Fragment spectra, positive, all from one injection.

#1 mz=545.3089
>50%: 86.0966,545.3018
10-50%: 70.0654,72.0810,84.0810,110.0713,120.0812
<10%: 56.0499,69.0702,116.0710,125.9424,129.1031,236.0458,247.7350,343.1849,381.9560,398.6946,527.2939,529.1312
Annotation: Ranked ion formulas (unconfirmed): C27H41N6O6+ (75% of fragment height). Small ions: 120.0812 C8H10N+, 116.0710 C5H10NO2+, 110.0713 C5H8N3+, 86.0966 C5H12N+, 84.0810 C5H10N+, 72.0810 C4H10N+, 70.0654 C4H8N+, 69.0702 C5H9+. Commonly read as 120.0812 (phenylalanine immonium), 86.0966 (leucine or isoleucine immonium), 84.0810 (lysine or pipecolate immonium), though other structures fit. tR 4.1 min.

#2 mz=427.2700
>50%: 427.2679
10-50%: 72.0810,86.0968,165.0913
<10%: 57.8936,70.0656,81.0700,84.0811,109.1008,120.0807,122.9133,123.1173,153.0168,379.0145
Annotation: Ranked ion formulas (unconfirmed): C24H35N4O3+ (86% of fragment height). If right, neutral C24H34N4O3, [M+H]+. Under C24H35N4O3+: fragment formulas: 165.0913 C10H13O2+, 123.1173 C9H15+, 120.0807 C8H10N+, 109.1008 C8H13+, 86.0968 C5H12N+, 84.0811 C5H10N+, 81.0700 C6H9+, 72.0810 C4H10N+, 70.0656 C4H8N+. tR 4.2 min.

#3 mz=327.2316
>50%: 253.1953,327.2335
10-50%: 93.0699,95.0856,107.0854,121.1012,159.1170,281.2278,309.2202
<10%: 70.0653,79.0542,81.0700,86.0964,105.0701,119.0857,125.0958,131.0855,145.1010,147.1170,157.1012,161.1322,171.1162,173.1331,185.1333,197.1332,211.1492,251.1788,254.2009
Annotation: Small ions: 173.1331 C13H17+, 161.1322 C12H17+, 159.1170 C12H15+, 157.1012 C12H13+, 147.1170 C11H15+, 145.1010 C11H13+, 131.0855 C10H11+, 121.1012 C9H13+, 119.0857 C9H11+, 107.0854 C8H11+, 105.0701 C8H9+, 95.0856 C7H11+, 93.0699 C7H9+, 86.0964 C5H12N+, 81.0700 C6H9+, 79.0542 C6H7+, 70.0653 C4H8N+. tR 4.1 min.

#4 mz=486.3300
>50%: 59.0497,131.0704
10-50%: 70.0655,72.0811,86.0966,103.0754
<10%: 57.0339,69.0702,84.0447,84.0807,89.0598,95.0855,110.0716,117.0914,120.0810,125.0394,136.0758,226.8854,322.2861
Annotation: Ranked ion formulas (unconfirmed): C26H45N3NaO4+ (95% of fragment height). Small ions: 131.0704 C6H11O3+, 120.0810 C8H10N+, 103.0754 C5H11O2+, 86.0966 C5H12N+, 72.0811 C4H10N+, 70.0655 C4H8N+, 59.0497 C3H7O+. Commonly read as 86.0966 (leucine or isoleucine immonium), 70.0655 (proline immonium), though other structures fit. tR 4.0 min.

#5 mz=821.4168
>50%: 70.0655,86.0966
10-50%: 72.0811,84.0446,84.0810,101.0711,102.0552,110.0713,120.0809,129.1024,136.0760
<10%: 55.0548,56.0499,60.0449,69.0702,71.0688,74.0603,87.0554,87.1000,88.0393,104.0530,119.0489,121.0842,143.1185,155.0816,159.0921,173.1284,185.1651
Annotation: Small ions: 159.0921 C10H11N2+, 136.0760 C8H10NO+, 129.1024 C6H13N2O+, 120.0809 C8H10N+, 110.0713 C5H8N3+, 102.0552 C4H8NO2+, 101.0711 C4H9N2O+, 86.0966 C5H12N+, 84.0810 C5H10N+, 84.0446 C4H6NO+, 74.0603 C3H8NO+, 72.0811 C4H10N+, 70.0655 C4H8N+, 69.0702 C5H9+, 56.0499 C3H6N+, 55.0548 C4H7+. Commonly read as 136.0760 (tyrosine immonium), 120.0809 (phenylalanine immonium), 110.0713 (histidine immonium), though other structures fit. tR 4.1 min.

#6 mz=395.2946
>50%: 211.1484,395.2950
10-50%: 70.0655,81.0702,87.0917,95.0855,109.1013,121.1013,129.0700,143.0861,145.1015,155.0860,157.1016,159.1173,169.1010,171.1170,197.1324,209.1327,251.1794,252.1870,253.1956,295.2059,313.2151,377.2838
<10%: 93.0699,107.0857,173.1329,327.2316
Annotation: Neutral losses: H2O to 377.2838, C5H8 to 327.2316. Small ions: 173.1329 C13H17+, 171.1170 C13H15+, 169.1010 C13H13+, 159.1173 C12H15+, 157.1016 C12H13+, 155.0860 C12H11+, 145.1015 C11H13+, 143.0861 C11H11+, 129.0700 C10H9+, 121.1013 C9H13+, 109.1013 C8H13+, 107.0857 C8H11+, 95.0855 C7H11+, 93.0699 C7H9+, 87.0917 C4H11N2+, 81.0702 C6H9+, 70.0655 C4H8N+. Commonly read as 70.0655 (proline immonium), though other structures fit. tR 4.1 min.

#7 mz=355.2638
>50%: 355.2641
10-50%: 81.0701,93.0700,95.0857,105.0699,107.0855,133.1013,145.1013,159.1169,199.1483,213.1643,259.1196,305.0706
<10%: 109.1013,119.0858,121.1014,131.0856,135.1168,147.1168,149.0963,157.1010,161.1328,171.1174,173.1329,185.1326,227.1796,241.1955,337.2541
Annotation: Neutral losses: H2O to 337.2541. Small ions: 173.1329 C13H17+, 171.1174 C13H15+, 161.1328 C12H17+, 159.1169 C12H15+, 157.1010 C12H13+, 149.0963 C10H13O+, 147.1168 C11H15+, 145.1013 C11H13+, 135.1168 C10H15+, 133.1013 C10H13+, 131.0856 C10H11+, 121.1014 C9H13+, 119.0858 C9H11+, 109.1013 C8H13+, 107.0855 C8H11+, 105.0699 C8H9+, 95.0857 C7H11+, 93.0700 C7H9+, 81.0701 C6H9+. tR 4.1 min.

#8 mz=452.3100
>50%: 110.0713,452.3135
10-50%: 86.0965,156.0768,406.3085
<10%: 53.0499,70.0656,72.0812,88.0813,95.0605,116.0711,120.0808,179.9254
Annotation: Ion formula probably C24H42N3O5+. tR 4.0 min.
Peak assignments: 70.0656 C4H8N+; 72.0812 C4H10N+; 86.0965 C5H12N+; 95.0605 C5H7N2+; 110.0713 C5H8N3+; 116.0711 C5H10NO2+; 120.0808 C8H10N+; 156.0768 C6H10N3O2+; 406.3085 C23H40N3O3+ (CH2O2 lost); 452.3135 C24H42N3O5+ (precursor)
Possible structures for C24H41N3O5 [M+H]+ (probability): O=C(O)CCCCCCCCCCCCCCCCC(=O)NC(Cc1cnc[nH]1)C(=O)O (in silico): 0.21; not listed: 0.79

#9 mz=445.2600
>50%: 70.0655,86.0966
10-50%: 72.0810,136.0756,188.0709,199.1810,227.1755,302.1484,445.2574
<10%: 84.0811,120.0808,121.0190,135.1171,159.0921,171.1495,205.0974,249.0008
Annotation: Ranked ion formulas (unconfirmed): C27H33N4O2+ (86% of fragment height). If right, neutral C27H32N4O2, [M+H]+. Under C27H33N4O2+: fragment formulas: 227.1755 C12H23N2O2+, 205.0974 C11H13N2O2+, 199.1810 C11H23N2O+, 188.0709 C11H10NO2+, 159.0921 C10H11N2+, 136.0756 C8H10NO+, 120.0808 C8H10N+, 86.0966 C5H12N+, 72.0810 C4H10N+, 70.0655 C4H8N+. tR 4.0 min.

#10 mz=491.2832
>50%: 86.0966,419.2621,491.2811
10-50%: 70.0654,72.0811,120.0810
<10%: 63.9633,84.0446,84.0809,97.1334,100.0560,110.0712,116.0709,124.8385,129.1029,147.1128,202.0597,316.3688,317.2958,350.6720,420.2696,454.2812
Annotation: Small ions: 120.0810 C8H10N+, 116.0709 C5H10NO2+, 86.0966 C5H12N+, 84.0809 C5H10N+, 84.0446 C4H6NO+, 72.0811 C4H10N+, 70.0654 C4H8N+. Commonly read as 120.0810 (phenylalanine immonium), 86.0966 (leucine or isoleucine immonium), 70.0654 (proline immonium), though other structures fit. tR 4.0 min.

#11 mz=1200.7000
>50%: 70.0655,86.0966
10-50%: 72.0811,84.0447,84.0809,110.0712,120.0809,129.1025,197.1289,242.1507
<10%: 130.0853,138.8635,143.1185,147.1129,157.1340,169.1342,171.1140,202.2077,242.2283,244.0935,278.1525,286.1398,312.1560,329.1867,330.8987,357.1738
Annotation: Small ions: 169.1342 C9H17N2O+, 157.1340 C8H17N2O+, 147.1129 C6H15N2O2+, 143.1185 C7H15N2O+, 129.1025 C6H13N2O+, 120.0809 C8H10N+, 110.0712 C5H8N3+, 86.0966 C5H12N+, 84.0809 C5H10N+, 84.0447 C4H6NO+, 72.0811 C4H10N+, 70.0655 C4H8N+. Commonly read as 110.0712 (histidine immonium), 86.0966 (leucine or isoleucine immonium), 84.0809 (lysine or pipecolate immonium), though other structures fit. tR 4.0 min.

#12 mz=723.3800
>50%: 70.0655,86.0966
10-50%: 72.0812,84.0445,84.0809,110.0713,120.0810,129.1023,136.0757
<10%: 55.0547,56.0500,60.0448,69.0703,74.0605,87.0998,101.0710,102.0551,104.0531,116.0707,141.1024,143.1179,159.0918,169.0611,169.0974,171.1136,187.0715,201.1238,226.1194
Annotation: Ranked ion formulas (unconfirmed): C47H51N2O5+ (91% of fragment height). Small ions: 169.0974 C8H13N2O2+, 159.0918 C10H11N2+, 141.1024 C7H13N2O+, 136.0757 C8H10NO+, 129.1023 C6H13N2O+, 120.0810 C8H10N+, 110.0713 C5H8N3+, 102.0551 C4H8NO2+, 86.0966 C5H12N+, 84.0809 C5H10N+, 84.0445 C4H6NO+, 74.0605 C3H8NO+, 72.0812 C4H10N+, 70.0655 C4H8N+, 56.0500 C3H6N+. Commonly read as 120.0810 (phenylalanine immonium), 110.0713 (histidine immonium), 86.0966 (leucine or isoleucine immonium), though other structures fit. tR 4.1 min.

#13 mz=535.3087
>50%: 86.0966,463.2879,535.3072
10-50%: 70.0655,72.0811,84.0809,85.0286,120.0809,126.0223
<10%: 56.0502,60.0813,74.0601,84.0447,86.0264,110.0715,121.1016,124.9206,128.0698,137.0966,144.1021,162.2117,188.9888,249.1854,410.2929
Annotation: Small ions: 144.1021 C7H14NO2+, 137.0966 C9H13O+, 121.1016 C9H13+, 120.0809 C8H10N+, 110.0715 C5H8N3+, 86.0966 C5H12N+, 85.0286 C4H5O2+, 84.0809 C5H10N+, 84.0447 C4H6NO+, 74.0601 C3H8NO+, 72.0811 C4H10N+, 70.0655 C4H8N+, 60.0813 C3H10N+, 56.0502 C3H6N+. Commonly read as 120.0809 (phenylalanine immonium), 86.0966 (leucine or isoleucine immonium), 85.0286 (the acylcarnitine marker), though other structures fit. tR 4.1 min.

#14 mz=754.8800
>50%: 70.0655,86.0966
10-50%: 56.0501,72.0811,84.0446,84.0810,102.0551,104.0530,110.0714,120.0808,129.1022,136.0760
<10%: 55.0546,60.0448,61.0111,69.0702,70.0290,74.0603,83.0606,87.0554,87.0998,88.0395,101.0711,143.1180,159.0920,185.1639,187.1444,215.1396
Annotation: Small ions: 159.0920 C10H11N2+, 136.0760 C8H10NO+, 129.1022 C6H13N2O+, 120.0808 C8H10N+, 110.0714 C5H8N3+, 102.0551 C4H8NO2+, 101.0711 C4H9N2O+, 88.0395 C3H6NO2+, 87.0554 C3H7N2O+, 86.0966 C5H12N+, 84.0810 C5H10N+, 84.0446 C4H6NO+, 74.0603 C3H8NO+, 72.0811 C4H10N+, 70.0655 C4H8N+, 69.0702 C5H9+, 56.0501 C3H6N+. Commonly read as 136.0760 (tyrosine immonium), 120.0808 (phenylalanine immonium), 110.0714 (histidine immonium), though other structures fit. tR 4.1 min.

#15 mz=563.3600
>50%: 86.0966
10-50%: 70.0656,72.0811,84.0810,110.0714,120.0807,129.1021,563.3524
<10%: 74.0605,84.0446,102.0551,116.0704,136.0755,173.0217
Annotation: Small ions: 129.1021 C6H13N2O+, 120.0807 C8H10N+, 116.0704 C5H10NO2+, 110.0714 C5H8N3+, 102.0551 C4H8NO2+, 86.0966 C5H12N+, 84.0810 C5H10N+, 84.0446 C4H6NO+, 72.0811 C4H10N+, 70.0656 C4H8N+. Commonly read as 120.0807 (phenylalanine immonium), 110.0714 (histidine immonium), 86.0966 (leucine or isoleucine immonium), though other structures fit. tR 4.1 min.

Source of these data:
Species: Mus musculus
Acquired on: Q Exactive
Preparation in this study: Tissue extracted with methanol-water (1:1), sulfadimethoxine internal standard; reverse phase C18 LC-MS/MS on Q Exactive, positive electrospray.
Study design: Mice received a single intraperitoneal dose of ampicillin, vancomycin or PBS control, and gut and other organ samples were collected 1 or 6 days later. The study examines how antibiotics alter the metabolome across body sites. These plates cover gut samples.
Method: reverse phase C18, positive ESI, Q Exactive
Extract: methanol-water (1:1)
Material: caecum
Data set: ABX 3D Mouse Plates 1-16
